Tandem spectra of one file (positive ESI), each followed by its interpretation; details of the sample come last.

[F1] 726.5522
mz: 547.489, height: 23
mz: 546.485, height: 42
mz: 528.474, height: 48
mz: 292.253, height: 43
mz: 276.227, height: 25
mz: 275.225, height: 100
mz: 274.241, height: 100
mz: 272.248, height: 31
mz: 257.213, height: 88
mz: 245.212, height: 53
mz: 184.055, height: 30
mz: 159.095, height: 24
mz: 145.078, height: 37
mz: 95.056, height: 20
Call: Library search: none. Formula: undetermined. RT = 384 s

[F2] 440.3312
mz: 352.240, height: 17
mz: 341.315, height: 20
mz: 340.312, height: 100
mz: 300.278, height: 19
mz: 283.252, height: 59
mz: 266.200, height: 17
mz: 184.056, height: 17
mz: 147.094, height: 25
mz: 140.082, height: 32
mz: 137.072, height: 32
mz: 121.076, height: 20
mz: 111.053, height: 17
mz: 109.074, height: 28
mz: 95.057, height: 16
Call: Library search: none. Formula: undetermined. By mass alone: 140.082 C6H10N3O+, 121.076 C7H9N2+. RT = 333 s

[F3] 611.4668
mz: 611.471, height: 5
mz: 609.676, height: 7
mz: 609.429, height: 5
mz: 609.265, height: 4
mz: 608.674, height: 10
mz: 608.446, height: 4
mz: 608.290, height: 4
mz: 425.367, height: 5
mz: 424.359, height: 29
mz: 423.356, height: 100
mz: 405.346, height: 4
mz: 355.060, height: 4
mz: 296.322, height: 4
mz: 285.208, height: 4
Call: Best ion formula, uncertain: C39H63O5+. The call may need more than this one scan. Much of the strong signal is not assigned to this ion. RT = 424 s

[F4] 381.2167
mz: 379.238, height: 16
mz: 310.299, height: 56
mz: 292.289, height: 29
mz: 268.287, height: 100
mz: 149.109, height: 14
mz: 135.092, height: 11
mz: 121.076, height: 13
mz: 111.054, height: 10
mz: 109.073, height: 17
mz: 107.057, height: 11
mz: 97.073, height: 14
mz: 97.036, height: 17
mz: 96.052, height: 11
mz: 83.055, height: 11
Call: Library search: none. Formula: undetermined. By mass alone: 121.076 C7H9N2+. RT = 330 s

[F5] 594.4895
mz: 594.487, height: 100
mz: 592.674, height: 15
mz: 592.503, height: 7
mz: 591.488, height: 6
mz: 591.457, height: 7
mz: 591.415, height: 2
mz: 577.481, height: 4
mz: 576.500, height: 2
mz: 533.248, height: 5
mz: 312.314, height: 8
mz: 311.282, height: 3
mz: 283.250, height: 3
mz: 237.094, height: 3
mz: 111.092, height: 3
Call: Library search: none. Formula: undetermined. By mass alone: 111.092 C6H11N2+. RT = 476 s

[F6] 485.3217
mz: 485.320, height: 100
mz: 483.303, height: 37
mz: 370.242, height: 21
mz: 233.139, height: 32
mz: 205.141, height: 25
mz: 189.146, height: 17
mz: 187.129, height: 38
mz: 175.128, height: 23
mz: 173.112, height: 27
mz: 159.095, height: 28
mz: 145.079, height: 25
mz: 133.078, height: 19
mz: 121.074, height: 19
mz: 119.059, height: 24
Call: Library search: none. Formula: undetermined. RT = 259 s

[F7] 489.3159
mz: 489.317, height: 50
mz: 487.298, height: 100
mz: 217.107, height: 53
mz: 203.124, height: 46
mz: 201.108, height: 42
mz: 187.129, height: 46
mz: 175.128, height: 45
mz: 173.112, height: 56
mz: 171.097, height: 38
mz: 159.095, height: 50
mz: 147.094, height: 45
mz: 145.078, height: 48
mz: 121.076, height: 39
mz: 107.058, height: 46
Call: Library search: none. Formula: undetermined. By mass alone: 121.076 C7H9N2+. RT = 222 s

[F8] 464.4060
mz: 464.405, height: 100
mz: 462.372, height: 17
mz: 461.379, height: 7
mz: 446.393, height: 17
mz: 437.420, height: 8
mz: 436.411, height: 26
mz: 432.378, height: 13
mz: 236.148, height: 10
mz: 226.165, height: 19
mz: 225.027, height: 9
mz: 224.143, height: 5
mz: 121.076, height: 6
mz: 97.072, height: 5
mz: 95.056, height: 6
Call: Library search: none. Formula: undetermined. Mass differences fit CO to 436.411, CH4O to 432.378. By mass alone: 121.076 C7H9N2+. RT = 461 s

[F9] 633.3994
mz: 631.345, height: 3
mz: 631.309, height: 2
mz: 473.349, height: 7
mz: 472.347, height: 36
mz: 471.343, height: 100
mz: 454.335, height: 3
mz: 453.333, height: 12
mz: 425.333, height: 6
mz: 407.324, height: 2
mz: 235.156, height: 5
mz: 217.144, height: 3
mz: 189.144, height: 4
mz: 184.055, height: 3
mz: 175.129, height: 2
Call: Best ion formula, uncertain: C36H57O9+. Another ion of the same compound would help confirm this. RT = 259 s

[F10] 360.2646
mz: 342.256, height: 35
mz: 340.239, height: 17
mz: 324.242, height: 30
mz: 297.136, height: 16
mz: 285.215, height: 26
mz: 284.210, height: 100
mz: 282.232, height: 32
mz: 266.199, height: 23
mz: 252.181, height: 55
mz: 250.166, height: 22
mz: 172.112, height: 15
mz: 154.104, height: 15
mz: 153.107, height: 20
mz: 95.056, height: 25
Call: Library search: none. Formula: undetermined. Mass differences fit 2 H2O to 324.242. By mass alone: 172.112 C12H14N+. RT = 194 s

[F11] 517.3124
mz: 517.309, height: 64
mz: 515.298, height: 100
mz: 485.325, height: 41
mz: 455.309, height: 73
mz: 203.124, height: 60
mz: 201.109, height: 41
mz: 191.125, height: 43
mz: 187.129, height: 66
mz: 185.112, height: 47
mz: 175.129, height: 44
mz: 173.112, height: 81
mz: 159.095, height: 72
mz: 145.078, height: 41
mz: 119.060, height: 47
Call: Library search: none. Formula: undetermined. By mass alone: 119.060 C7H7N2+. RT = 226 s

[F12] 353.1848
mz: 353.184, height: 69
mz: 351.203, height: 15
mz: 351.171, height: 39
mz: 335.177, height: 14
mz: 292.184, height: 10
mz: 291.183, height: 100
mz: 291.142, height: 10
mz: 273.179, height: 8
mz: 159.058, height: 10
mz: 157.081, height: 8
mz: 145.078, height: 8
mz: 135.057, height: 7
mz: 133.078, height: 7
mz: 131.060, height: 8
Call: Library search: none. Formula: undetermined. By mass alone: 131.060 C8H7N2+. RT = 190 s

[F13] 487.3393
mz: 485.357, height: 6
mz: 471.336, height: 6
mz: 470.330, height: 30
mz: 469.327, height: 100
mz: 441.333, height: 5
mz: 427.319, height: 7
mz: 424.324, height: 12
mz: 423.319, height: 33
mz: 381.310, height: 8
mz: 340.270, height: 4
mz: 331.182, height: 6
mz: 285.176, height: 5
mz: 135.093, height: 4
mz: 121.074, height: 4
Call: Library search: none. Formula candidates: C25H47N2O7+ (score 0.51, explains 30%). If right, neutral C25H46N2O7, [M+H]+. Assuming C25H47N2O7+: main product ions: 469.327 C25H45N2O6+, 441.333 C24H45N2O5+. Mass differences fit H2O to 469.327. RT = 351 s

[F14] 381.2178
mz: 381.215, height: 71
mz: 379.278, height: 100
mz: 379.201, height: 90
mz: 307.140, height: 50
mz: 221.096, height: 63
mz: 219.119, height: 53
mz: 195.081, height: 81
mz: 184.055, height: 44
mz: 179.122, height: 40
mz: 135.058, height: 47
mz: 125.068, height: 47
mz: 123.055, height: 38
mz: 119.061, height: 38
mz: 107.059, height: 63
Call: Best ion formula, uncertain: C23H29N2O3+. A better scan would help confirm this. RT = 280 s

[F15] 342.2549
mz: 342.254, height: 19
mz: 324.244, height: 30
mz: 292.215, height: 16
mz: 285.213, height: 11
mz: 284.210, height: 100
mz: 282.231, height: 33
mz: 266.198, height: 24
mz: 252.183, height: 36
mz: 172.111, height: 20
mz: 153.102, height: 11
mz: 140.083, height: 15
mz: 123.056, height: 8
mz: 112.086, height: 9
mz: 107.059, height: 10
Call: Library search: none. Formula: undetermined. Mass differences fit H2O to 324.244. By mass alone: 153.102 C8H13N2O+. RT = 212 s

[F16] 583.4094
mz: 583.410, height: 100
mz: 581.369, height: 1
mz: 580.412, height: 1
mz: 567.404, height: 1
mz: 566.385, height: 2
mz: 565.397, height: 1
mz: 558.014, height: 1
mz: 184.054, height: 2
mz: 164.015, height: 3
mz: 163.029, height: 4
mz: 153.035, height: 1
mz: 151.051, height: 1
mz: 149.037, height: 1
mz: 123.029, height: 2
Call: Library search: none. Formula: undetermined. Mass differences fit H2O to 565.397. RT = 344 s

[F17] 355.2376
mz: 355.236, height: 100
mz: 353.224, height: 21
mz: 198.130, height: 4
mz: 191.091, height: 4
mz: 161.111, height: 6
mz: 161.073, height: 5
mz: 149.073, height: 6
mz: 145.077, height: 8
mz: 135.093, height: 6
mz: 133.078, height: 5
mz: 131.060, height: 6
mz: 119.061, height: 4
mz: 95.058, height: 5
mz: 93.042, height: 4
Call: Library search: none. Formula: undetermined. RT = 230 s

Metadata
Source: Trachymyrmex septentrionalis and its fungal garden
Instrument: impact HD
Latitude and longitude as deposited: 39.87 N, 74.53 W
Extract: dichloromethane:methanol 2:1
Material: fungus garden
Study: Trachymyrmex septentrionalis fungus gardens - NJ2017-NC2019
MassIVE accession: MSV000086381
